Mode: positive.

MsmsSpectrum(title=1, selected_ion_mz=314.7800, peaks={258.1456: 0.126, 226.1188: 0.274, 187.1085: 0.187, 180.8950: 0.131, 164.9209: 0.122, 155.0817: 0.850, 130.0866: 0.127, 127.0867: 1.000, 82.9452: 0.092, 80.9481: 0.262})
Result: Reads as inorganic or metal-containing ion. This scan alone may not settle the call. Confidence 0.78. It comes off at 39 s.

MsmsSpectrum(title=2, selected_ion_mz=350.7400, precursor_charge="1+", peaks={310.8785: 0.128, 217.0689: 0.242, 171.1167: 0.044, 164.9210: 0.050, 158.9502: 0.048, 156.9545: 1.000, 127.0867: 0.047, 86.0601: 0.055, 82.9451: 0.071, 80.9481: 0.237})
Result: Reads as inorganic or metal-containing ion. Confidence 0.80. It comes off at 39 s.

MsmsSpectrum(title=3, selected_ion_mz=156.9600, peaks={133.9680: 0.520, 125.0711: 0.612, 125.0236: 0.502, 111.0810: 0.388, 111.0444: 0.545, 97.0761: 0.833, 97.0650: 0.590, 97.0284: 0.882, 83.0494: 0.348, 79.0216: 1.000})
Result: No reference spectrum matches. No formula scored well. It comes off at 39 s.

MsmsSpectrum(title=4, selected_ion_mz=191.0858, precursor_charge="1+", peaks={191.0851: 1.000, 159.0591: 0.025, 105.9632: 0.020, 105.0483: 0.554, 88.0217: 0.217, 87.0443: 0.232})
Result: Assigned ions: 159.0591 C6H11N2OS+, 105.0483 C3H9N2S+, 88.0217 C3H6NS+, 87.0443 C4H7O2+. C7H15N2O2S+; most likely C7H14N2O2S as [M+H]+. No structure assigned. Class: Carboxylic acids and derivatives. Confidence 0.87. It comes off at 41 s.

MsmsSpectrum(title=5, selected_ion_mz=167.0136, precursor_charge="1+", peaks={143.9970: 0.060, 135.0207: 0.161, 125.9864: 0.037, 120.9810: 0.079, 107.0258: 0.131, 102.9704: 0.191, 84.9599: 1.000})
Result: Reads as inorganic or metal-containing ion. Confidence 0.80. It comes off at 41 s.

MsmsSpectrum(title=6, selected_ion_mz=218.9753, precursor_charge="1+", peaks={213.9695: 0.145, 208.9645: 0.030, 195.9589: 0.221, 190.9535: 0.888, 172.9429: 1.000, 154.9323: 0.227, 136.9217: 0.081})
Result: Reads as inorganic or metal-containing ion. Confidence 0.80. It comes off at 42 s.

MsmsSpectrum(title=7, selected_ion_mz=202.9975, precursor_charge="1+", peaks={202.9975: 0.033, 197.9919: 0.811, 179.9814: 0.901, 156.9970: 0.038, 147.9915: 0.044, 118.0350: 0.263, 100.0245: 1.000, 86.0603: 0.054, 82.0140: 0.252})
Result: Probably not a sample metabolite as such: magnesium adduct ion, MgC4H7N2O4S+. Confidence 0.50. It comes off at 42 s.

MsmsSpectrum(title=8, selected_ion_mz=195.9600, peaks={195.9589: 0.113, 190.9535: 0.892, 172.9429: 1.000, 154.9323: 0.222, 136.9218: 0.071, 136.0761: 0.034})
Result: Reads as inorganic or metal-containing ion. Confidence 0.80. It comes off at 43 s.

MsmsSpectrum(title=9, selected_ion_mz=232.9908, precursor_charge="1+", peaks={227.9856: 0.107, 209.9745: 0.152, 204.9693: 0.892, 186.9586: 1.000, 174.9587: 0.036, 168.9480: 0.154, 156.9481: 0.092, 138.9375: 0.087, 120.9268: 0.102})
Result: Reads as inorganic or metal-containing ion. Confidence 0.80. It comes off at 44 s.

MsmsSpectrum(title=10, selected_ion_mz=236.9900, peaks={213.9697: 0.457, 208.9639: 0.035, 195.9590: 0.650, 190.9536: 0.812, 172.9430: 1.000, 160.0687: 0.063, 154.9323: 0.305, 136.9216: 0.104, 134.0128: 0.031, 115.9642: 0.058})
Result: Reads as inorganic or metal-containing ion. Confidence 0.80. It comes off at 45 s.

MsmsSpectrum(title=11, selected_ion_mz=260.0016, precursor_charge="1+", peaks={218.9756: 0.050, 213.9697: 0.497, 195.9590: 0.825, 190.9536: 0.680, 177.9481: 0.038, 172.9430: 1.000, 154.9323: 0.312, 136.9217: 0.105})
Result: Reads as inorganic or metal-containing ion. Confidence 0.80. It comes off at 45 s.

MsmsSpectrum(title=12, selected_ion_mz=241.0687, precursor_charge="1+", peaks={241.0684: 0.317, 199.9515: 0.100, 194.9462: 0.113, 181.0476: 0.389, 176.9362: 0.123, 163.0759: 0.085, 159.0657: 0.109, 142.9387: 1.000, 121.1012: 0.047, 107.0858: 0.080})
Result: The ion is C9H14NaO6+. Much of the strong signal is not assigned to this ion. It comes off at 46 s.

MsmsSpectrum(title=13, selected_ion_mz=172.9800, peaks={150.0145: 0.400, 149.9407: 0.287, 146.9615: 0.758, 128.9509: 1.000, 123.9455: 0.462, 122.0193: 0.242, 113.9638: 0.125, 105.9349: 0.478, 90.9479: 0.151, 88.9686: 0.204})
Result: Reads as inorganic or metal-containing ion. Confidence 0.80. It comes off at 48 s.

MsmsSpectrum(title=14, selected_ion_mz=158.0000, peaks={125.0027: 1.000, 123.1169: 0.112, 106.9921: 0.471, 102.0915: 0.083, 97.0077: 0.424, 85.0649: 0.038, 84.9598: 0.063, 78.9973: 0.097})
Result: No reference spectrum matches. No formula scored well. It comes off at 50 s.

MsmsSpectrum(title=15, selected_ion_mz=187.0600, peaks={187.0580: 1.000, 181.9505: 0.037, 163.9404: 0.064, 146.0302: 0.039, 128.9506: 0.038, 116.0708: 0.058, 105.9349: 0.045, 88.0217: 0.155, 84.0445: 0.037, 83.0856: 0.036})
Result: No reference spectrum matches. No formula scored well. Fragments with one fitting formula: 84.0445 C4H6NO+, 83.0856 C6H11+. Commonly read as 84.0445 (glutamate or glutamine fragment), though other structures fit. It comes off at 51 s.

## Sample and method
Source given for the study: environmental samples
Instrument: Q Exactive
Sample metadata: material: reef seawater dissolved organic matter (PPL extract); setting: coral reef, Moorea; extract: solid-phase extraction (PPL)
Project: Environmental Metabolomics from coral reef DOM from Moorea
